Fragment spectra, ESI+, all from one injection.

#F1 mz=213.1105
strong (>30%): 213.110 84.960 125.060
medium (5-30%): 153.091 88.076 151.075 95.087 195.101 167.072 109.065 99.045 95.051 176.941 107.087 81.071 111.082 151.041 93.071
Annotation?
Best ion formula, uncertain: C9H18NaO4+. A better scan would help confirm this. RT 1.2 min.

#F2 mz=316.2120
strong (>30%): 316.212 [precursor] 216.123 [C10H18NO4+ loss of C6H12O]
medium (5-30%): 149.062 176.092 [C7H14NO4+ loss of C9H16O] 159.065 [C7H11O4+ loss of C9H19NO] 150.065 217.130 105.035 84.082 [C5H10N+] 141.091 [C8H13O2+ loss of C8H17NO3] 102.092 [C5H12NO+]
weak (<5%): 87.045 [C4H7O2+] 86.097 [C5H12N+] 99.045 155.072 115.040 299.014 132.102 [C6H14NO2+ loss of C10H16O3]
Annotation?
Likely formula C16H29NO5 ([M+H]+, ion C16H30NO5+). A better scan would help confirm this. RT 1.2 min.
Chance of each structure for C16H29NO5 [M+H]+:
  COC(=O)CCC(=O)OCCN1C(C)(C)CC(O)CC1(C)C 0.44
  C=C(CC(=O)OC)OOCCN1C(C)(C)CC(O)CC1(C)C 0.05
  COC(=O)CCC(=O)OCCN1C(C)(C)CCC(O)C1(C)C 0.03
  other 0.48

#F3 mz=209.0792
strong (>30%): 149.060 [C9H9O2+ loss of H5NaO2] 209.079 [precursor] 105.034 [C7H5O+ loss of C2H9NaO3] 151.076 [C9H11O2+ loss of H3NaO2]
medium (5-30%): 109.065 [C7H9O+ loss of C2H5NaO3] 99.044 [C5H7O2+ loss of C4H7NaO2] 95.050 [C6H7O+ loss of C3H7NaO3] 123.081 200.921 121.065 [C8H9O+ loss of CH5NaO3] 149.096 107.086 [C8H11+ loss of CH3NaO4] 177.057 95.087 109.103 135.082 93.071 151.114
Annotation?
Best ion formula, uncertain: C9H14NaO4+. The call may need more than this one scan. RT 1.2 min.

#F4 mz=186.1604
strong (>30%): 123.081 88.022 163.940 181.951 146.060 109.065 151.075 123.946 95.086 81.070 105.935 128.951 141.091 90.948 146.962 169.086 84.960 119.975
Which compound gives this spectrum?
Low-mass fragments fit 95.086 C7H11+, 81.070 C6H9+. RT 1.2 min.

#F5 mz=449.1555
strong (>30%): 147.076 [C5H11N2O3+] 303.086 [C16H15O6+ loss of C5H10N2O3] 130.050 [C5H8NO3+]
medium (5-30%): 151.039 [C8H7O3+] 84.046 304.095 [C16H16O6+•] 148.081 123.045 [C7H7O2+]
weak (<5%): 139.040
What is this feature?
Likely formula C21H24N2O9 ([M+H]+, ion C21H25N2O9+). RT 1.2 min.
Chance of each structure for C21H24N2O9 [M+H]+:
  NC(=O)CCC(NCc1c(O)cc(O)c2c1OC(c1ccc(O)c(O)c1)C(O)C2)C(=O)O (in silico) 0.15
  other 0.85

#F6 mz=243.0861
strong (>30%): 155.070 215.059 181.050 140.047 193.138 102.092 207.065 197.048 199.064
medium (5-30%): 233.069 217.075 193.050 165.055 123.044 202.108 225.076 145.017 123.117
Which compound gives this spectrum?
Tentatively 2,3-dihydroxy-1-(4-hydroxy-3,5-dimethoxyphenyl)propan-1-one, COc1cc(C(=O)C(O)CO)cc(OC)c1O (C11H14O6, [M+H]+). RT 1.2 min.

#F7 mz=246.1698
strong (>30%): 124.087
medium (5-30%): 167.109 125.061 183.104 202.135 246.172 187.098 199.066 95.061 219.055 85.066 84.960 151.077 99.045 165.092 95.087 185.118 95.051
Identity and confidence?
Best ion formula, uncertain: C12H24NO4+. A better scan would help confirm this. RT 1.2 min.

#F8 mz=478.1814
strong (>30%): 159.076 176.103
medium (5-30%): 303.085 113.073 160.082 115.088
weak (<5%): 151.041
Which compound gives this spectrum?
Low-mass fragments fit 159.076 C6H11N2O3+. Formula candidates: C22H28N3O9+ (62% of fragment height). RT 1.3 min.

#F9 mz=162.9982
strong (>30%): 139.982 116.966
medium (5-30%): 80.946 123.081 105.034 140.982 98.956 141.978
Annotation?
Likely inorganic or metal-containing ion. RT 1.3 min.

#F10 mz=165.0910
strong (>30%): 123.081 84.960
medium (5-30%): 148.112 141.979 124.086 95.086 [C7H11+ loss of C3H2O2] 165.091 [precursor] 109.065 [C7H9O+ loss of C3H4O] 102.972 107.086 [C8H11+ loss of C2H2O2] 147.081 [C10H11O+ loss of H2O] 142.967
weak (<5%): 119.086 [C9H11+ loss of CH2O2] 118.965 93.070 [C7H9+ loss of C3H4O2]
Annotation?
Likely formula C10H12O2 ([M+H]+, ion C10H13O2+). RT 1.3 min.

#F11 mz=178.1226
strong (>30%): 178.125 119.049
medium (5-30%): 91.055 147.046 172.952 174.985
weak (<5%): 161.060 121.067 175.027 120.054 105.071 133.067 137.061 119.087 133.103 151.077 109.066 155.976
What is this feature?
Losses from the precursor: C3H9N to 119.049. Low-mass fragments fit 91.055 C7H7+. RT 1.3 min.

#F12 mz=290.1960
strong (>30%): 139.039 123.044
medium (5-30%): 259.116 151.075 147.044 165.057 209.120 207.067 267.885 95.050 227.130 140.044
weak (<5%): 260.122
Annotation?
No confident match or formula. RT 1.3 min.

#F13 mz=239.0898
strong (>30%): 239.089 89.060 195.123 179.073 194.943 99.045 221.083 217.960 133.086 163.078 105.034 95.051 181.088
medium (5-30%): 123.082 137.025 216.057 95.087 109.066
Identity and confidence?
Best ion formula, uncertain: C10H16NaO5+. Another ion of the same compound would help confirm this. RT 1.3 min.

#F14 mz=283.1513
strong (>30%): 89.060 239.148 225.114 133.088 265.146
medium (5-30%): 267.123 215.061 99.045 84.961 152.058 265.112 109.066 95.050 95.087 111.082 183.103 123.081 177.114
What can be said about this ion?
Low-mass fragments fit 89.060 C4H9O2+. RT 1.3 min.

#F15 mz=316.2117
strong (>30%): 316.212 [precursor] 216.123 [C10H18NO4+ loss of C6H12O]
medium (5-30%): 176.094 149.062 150.063 159.067 [C10H9NO+•] 217.127 300.193 84.082 159.077 99.045 [C5H7O2+]
weak (<5%): 102.093 142.123 [C8H16NO+ loss of C8H14O4] 115.040 116.072 123.118 85.066 [C5H9O+]
Identity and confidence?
Likely formula C16H29NO5 ([M+H]+, ion C16H30NO5+). A better scan would help confirm this. RT 1.3 min.
Chance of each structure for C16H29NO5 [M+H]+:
  COC(=O)CCC(=O)OCCN1C(C)(C)CC(O)CC1(C)C 0.44
  C=C(CC(=O)OC)OOCCN1C(C)(C)CC(O)CC1(C)C 0.05
  COC(=O)CCC(=O)OCCN1C(C)(C)CCC(O)C1(C)C 0.03
  other 0.48

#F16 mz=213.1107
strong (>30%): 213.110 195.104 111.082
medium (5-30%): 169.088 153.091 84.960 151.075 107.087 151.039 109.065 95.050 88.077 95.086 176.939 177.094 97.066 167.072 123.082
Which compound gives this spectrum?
Losses from the precursor: C2H4O2 to 153.091. Low-mass fragments fit 109.065 C7H9O+, 95.086 C7H11+. RT 1.3 min.

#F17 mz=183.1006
strong (>30%): 123.081 113.964
medium (5-30%): 131.974 183.100 [precursor] 165.091 [C10H13O2+ loss of H2O] 95.049 [C6H7O+ loss of C4H8O2] 159.969 123.044 [C7H7O2+ loss of C3H8O] 125.060 [C7H9O2+ loss of C3H6O] 95.086 [C7H11+ loss of C3H4O3] 141.959 97.065 [C6H9O+ loss of C4H6O2] 124.084 93.070 [C7H9+ loss of C3H6O3] 109.065 [C7H9O+ loss of C3H6O2] 153.055 [C8H9O3+ loss of C2H6] 99.044 [C5H7O2+ loss of C5H8O] 137.096 [C9H13O+ loss of CH2O2]
Identity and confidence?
Likely formula C10H14O3 ([M+H]+, ion C10H15O3+). RT 1.3 min.

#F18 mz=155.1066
strong (>30%): 97.065 [C6H9O+ loss of C3H6O] 155.107 [precursor] 95.050 [C6H7O+ loss of C3H8O] 113.964 95.086 [C7H11+ loss of C2H4O2] 99.044 [C5H7O2+ loss of C4H8] 111.081 [C7H11O+ loss of C2H4O] 109.065 [C7H9O+ loss of C2H6O]
medium (5-30%): 131.974 109.102 [C8H13+ loss of CH2O2] 81.070 [C6H9+ loss of C3H6O2] 93.070 [C7H9+ loss of C2H6O2] 137.098 123.044 137.060 111.044 [C6H7O2+ loss of C3H8] 139.075 [C8H11O2+ loss of CH4] 127.075 [C7H11O2+ loss of C2H4]
What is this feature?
Likely formula C9H14O2 ([M+H]+, ion C9H15O2+). RT 1.3 min.

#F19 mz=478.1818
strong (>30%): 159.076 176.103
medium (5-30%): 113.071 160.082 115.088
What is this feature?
Low-mass fragments fit 159.076 C6H11N2O3+, 113.071 C5H9N2O+. RT 1.4 min.

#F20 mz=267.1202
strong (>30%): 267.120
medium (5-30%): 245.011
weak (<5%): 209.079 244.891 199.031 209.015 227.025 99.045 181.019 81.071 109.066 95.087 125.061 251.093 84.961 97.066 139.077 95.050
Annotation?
Best ion formula, uncertain: C12H20NaO5+. A better scan would help confirm this. RT 1.4 min.

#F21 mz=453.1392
strong (>30%): 139.039 [C7H7O3+] 123.044 [C7H7O2+]
medium (5-30%): 291.086 [C15H15O6+ loss of C6H10O5] 165.057 147.044 [C9H7O2+] 85.030 140.044
Identity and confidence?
[M+H]+ of C21H24O11; a weak lead is Catechin 7-O-glucopyranoside, OCC1OC(Oc2cc(O)c3c(c2)OC(c2ccc(O)c(O)c2)C(O)C3)C(O)C(O)C1O or something close to it. RT 1.4 min.
Chance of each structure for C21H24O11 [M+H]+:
  Catechin 7-O-glucopyranoside, OCC1OC(Oc2cc(O)c3c(c2)OC(c2ccc(O)c(O)c2)C(O)C3)C(O)C(O)C1O 0.50
  Catechin-5-O-glucoside, OCC1OC(Oc2cc(O)cc3c2CC(O)C(c2ccc(O)c(O)c2)O3)C(O)C(O)C1O 0.17
  Catechin 4'-O-glucopyranoside, OCC1OC(Oc2ccc(C3Oc4cc(O)cc(O)c4CC3O)cc2O)C(O)C(O)C1O 0.07
  Catechin 3'-glucoside, OCC1OC(Oc2cc(C3Oc4cc(O)cc(O)c4CC3O)ccc2O)C(O)C(O)C1O 0.05
  other 0.21

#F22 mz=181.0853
strong (>30%): 123.081 113.964 181.085 [precursor] 131.974
medium (5-30%): 95.050 [C6H7O+ loss of C4H6O2] 135.080 159.969 93.070 [C7H9+ loss of C3H4O3] 123.044 [C7H7O2+ loss of C3H6O] 99.044 [C5H7O2+ loss of C5H6O] 163.075 [C10H11O2+ loss of H2O] 141.959 121.065 [C8H9O+ loss of C2H4O2] 165.091 107.086 [C8H11+ loss of C2H2O3] 125.060 [C7H9O2+ loss of C3H4O] 139.075 [C8H11O2+ loss of C2H2O] 95.086 [C7H11+ loss of C3H2O3]
Identity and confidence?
Best ion formula, uncertain: C10H13O3+. RT 1.4 min.

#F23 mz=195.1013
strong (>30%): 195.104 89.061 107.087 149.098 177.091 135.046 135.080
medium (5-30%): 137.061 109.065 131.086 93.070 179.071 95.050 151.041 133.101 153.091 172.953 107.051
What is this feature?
Losses from the precursor: H2O to 177.091, C2H2O to 153.091, CH2O2 + H2O to 131.086. Low-mass fragments fit 133.101 C10H13+, 131.086 C10H11+, 109.065 C7H9O+, 95.050 C6H7O+, 93.070 C7H9+. RT 1.4 min.

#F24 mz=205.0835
strong (>30%): 205.083 [precursor] 147.042 [C7H8NaO2+ loss of C3H6O]
medium (5-30%): 149.096 188.071 148.045 178.050 123.081 146.060 151.041 147.082
weak (<5%): 107.087 119.087 109.066 135.082 201.046 95.051 145.103
Annotation?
Likely formula C10H14O3 ([M+Na]+, ion C10H14NaO3+). Another ion of the same compound would help confirm this. RT 1.4 min.

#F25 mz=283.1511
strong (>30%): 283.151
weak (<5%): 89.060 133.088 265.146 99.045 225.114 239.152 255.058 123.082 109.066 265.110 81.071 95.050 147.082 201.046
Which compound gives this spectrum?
Best ion formula, uncertain: C13H24NaO5+. A better scan would help confirm this. RT 1.4 min.

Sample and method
Organism: Homo sapiens
Acquired on: Q Exactive
Preparation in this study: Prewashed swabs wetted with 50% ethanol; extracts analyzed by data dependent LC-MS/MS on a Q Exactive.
Run details: extract: 50% ethanol swab; material: skin and surface swab
Data set: Wide MS Course Group 1 Person 1.1 through 1.4
